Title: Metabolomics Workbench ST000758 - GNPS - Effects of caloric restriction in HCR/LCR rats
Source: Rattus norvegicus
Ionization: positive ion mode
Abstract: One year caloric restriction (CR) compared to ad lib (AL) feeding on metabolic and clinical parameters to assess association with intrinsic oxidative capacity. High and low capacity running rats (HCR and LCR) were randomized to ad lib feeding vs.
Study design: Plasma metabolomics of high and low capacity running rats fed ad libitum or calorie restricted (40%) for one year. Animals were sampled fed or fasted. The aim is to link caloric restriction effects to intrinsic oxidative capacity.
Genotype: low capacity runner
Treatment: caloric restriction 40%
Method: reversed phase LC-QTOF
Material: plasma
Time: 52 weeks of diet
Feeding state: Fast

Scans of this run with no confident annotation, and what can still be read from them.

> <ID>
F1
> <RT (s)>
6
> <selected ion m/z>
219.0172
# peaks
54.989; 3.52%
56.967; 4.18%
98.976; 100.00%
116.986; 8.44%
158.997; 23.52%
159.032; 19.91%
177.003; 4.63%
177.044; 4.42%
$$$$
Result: Likely metal adduct ion.

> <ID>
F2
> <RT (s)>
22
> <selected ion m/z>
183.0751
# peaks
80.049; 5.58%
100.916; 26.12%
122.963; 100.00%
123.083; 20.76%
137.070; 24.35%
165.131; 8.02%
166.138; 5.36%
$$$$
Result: Losses from the precursor: CH2O2 to 137.070. Fragments with one fitting formula: 80.049 C5H6N+.

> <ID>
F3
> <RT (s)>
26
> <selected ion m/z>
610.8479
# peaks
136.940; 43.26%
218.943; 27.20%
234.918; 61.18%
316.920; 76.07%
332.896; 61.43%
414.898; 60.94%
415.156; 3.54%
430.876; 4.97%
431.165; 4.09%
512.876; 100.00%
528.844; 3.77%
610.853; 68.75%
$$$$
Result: Likely inorganic or metal-containing ion.

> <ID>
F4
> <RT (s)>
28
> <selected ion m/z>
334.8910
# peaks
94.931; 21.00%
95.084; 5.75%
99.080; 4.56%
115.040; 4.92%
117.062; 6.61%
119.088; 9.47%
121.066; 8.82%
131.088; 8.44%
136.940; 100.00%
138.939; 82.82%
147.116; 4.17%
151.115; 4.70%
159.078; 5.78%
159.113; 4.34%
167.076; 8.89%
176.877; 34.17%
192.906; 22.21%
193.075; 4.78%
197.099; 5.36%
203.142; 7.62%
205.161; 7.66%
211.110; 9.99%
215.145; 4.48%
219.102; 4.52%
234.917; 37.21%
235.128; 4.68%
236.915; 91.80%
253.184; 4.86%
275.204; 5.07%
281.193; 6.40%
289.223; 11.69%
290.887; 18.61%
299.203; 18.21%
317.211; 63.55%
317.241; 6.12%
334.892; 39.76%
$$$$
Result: Likely inorganic or metal-containing ion.

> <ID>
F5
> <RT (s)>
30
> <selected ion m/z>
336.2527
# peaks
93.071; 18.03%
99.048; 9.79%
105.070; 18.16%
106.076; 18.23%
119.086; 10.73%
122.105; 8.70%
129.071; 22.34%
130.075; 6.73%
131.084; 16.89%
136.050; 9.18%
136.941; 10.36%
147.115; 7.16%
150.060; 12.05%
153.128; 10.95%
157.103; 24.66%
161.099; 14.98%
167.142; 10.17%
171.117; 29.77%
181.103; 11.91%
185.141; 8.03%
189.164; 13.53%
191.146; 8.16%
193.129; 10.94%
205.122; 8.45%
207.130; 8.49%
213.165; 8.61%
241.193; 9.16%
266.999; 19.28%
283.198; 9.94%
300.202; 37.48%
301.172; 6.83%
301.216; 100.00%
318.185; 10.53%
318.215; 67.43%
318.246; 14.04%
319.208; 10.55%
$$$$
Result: Likely formula C20H30O3 ([M+NH4]+, ion C20H34NO3+).

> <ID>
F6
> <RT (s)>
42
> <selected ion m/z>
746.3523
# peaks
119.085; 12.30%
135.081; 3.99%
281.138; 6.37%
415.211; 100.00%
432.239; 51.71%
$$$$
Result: Fragments with one fitting formula: 119.085 C9H11+. Tentative formulas, best first: C43H56NO6S2+ (100% of fragment height); C42H52NO11+ (95% of fragment height).

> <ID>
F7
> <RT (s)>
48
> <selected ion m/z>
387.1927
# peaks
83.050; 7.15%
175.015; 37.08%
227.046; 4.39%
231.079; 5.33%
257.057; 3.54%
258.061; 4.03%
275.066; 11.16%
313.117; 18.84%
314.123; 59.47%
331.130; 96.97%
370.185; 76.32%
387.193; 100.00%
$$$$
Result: Losses from the precursor: C4H8 to 331.130. Fragments with one fitting formula: 83.050 C5H7O+.

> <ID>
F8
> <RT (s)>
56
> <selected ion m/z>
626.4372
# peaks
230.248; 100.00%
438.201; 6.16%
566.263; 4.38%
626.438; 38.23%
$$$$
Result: Tentative formulas, best first: C31H65NO9P+ (66% of fragment height).

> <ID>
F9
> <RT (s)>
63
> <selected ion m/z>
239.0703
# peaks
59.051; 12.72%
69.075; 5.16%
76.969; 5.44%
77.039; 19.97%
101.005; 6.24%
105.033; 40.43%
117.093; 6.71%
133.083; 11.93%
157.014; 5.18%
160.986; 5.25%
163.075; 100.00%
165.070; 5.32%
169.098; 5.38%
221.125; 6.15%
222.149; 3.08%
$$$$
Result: Tentative composition C15H11O3+. The call may need more than this one scan.

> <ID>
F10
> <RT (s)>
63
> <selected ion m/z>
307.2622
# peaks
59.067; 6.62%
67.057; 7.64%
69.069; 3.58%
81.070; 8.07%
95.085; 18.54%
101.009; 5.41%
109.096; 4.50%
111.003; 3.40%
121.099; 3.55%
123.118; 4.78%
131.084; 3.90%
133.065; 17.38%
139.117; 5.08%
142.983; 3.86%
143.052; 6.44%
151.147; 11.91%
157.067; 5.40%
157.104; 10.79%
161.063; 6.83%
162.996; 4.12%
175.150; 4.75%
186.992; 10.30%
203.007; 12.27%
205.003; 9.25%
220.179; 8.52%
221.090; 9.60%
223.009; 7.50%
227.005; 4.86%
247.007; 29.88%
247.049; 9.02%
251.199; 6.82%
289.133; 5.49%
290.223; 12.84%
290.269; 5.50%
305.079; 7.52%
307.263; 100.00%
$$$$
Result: Tentative composition C20H35O2+.

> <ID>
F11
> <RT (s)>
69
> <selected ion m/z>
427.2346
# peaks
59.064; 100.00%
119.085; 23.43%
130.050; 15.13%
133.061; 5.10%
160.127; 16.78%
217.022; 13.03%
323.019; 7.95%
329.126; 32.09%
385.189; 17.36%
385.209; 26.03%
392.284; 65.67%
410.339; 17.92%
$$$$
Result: Losses from the precursor: C3H6 to 385.189. Fragments with one fitting formula: 130.050 C5H8NO3+.

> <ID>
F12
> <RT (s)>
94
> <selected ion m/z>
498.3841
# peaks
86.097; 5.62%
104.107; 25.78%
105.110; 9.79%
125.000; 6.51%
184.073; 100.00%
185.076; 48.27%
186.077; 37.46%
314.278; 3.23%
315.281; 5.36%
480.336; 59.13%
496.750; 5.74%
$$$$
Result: Fragments with one fitting formula: 104.107 C5H14NO+, 86.097 C5H12N+.

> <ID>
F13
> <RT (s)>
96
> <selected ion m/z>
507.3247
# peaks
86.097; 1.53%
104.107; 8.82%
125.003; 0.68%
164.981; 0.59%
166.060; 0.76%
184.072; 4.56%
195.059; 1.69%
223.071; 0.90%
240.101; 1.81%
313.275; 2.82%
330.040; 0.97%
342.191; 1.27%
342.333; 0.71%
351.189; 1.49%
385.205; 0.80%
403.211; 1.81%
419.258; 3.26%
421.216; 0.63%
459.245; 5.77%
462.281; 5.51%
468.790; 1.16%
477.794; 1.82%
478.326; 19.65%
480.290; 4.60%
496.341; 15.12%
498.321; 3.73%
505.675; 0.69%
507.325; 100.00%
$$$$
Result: Fragments with one fitting formula: 104.107 C5H14NO+, 86.097 C5H12N+.

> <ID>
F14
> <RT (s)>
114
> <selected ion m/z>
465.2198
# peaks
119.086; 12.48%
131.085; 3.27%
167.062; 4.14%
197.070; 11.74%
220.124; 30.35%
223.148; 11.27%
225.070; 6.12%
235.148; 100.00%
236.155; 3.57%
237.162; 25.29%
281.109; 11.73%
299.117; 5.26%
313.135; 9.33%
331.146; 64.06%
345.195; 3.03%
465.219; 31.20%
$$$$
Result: Fragments with one fitting formula: 119.086 C9H11+. Tentative formulas, best first: C27H33N2O3S+ (95% of fragment height).

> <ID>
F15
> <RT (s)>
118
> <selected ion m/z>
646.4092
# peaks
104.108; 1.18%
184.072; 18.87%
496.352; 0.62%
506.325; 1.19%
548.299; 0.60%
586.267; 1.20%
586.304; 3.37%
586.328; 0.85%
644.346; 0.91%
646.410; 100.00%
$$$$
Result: Tentative formulas, best first: C40H56NO6+ (55% of fragment height).

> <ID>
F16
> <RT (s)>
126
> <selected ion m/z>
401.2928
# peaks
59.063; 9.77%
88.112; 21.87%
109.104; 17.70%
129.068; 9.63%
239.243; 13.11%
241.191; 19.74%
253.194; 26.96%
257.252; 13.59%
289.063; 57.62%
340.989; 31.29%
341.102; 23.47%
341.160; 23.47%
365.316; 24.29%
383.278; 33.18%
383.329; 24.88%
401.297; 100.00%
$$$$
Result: Losses from the precursor: HCl to 365.316. Fragments with one fitting formula: 88.112 C5H14N+.
